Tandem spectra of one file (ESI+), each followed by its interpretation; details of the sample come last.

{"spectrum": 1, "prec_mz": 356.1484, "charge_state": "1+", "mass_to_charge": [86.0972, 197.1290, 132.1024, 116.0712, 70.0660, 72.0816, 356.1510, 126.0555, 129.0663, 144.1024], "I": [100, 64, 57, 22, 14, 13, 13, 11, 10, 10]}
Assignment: Small ions: 144.1024 C7H14NO2+, 132.1024 C6H14NO2+, 129.0663 C5H9N2O2+, 126.0555 C6H8NO2+, 116.0712 C5H10NO2+, 86.0972 C5H12N+, 72.0816 C4H10N+, 70.0660 C4H8N+. Formula candidates: C12H26N3O7S+, score 0.50. Elutes at 540 s.

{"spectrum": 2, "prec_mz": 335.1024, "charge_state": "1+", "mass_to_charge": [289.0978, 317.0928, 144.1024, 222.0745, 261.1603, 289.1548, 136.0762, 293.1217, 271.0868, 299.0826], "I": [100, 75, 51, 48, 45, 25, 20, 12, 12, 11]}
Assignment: Tentative composition C19H15N2O4+. This scan alone may not settle the call. Elutes at 540 s.

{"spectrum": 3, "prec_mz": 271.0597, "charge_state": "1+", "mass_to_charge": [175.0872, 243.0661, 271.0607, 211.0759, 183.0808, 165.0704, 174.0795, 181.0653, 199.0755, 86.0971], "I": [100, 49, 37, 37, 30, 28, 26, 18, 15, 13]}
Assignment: Precursor loses CO to 243.0661. Small ions: 86.0971 C5H12N+. Elutes at 540 s.

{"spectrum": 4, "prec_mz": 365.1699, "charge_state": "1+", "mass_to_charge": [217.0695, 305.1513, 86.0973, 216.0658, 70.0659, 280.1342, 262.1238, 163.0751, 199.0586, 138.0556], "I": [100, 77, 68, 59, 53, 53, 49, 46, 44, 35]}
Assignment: Tentative composition C18H25N2O6+. Elutes at 540 s.
Peaks:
- 305.1513 C16H21N2O4+ (C2H4O2 lost)
- 216.0658 C12H10NO3+
- 163.0751 C10H11O2+
- 138.0556 C7H8NO2+
- 86.0973 C5H12N+
- 70.0659 C4H8N+

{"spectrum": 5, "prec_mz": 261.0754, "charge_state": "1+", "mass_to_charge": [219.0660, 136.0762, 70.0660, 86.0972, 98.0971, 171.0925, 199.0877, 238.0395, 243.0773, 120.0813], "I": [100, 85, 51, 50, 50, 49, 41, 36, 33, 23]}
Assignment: Precursor loses C2H2O to 219.0660. Small ions: 98.0971 C6H12N+, 86.0972 C5H12N+, 70.0660 C4H8N+. Elutes at 540 s.

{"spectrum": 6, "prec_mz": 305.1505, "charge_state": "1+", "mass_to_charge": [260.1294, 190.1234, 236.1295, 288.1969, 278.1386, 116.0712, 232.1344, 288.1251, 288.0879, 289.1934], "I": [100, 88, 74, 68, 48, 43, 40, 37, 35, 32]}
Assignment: Tentative composition C16H21N2O4+. Another ion of the same compound would help confirm this. Elutes at 540 s.
Peaks:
- 288.1251 C16H18NO4+ (NH3 lost)
- 260.1294 C15H18NO3+ (CH3NO lost)
- 236.1295 C13H18NO3+ (C3H3NO lost)
- 232.1344 C14H18NO2+ (C2H3NO2 lost)
- 190.1234 C12H16NO+
- 116.0712 C5H10NO2+

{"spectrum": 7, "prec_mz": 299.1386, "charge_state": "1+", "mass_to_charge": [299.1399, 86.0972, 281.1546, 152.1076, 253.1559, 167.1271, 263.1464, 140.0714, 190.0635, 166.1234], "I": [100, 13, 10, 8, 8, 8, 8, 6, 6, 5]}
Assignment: Tentative composition C17H19N2O3+. Another ion of the same compound would help confirm this. Elutes at 540 s.

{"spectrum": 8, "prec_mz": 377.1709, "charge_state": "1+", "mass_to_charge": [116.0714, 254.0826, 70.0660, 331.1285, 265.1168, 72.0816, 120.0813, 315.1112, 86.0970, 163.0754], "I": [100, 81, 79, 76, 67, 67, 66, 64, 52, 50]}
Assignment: Likely formula C19H24N2O6 ([M+H]+, ion C19H25N2O6+). Elutes at 540 s.
Peaks:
- 315.1112 C17H17NO5+•
- 163.0754 C10H11O2+
- 120.0813 C8H10N+
- 116.0714 C5H10NO2+
- 86.0970 C5H12N+
- 72.0816 C4H10N+
- 70.0660 C4H8N+

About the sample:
Source given for the study: cereal vinegar sediment (food)
Instrument: Q Exactive HF-X
Study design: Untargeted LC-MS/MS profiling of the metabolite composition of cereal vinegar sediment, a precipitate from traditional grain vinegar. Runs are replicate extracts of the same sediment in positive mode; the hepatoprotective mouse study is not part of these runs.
Extract: 80% methanol
Material: cereal vinegar sediment
Method: positive mode, HSS T3, Q Exactive HF-X
Project: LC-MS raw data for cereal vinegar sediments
Tags: cereal vinegar sediment, LC-MS
MassIVE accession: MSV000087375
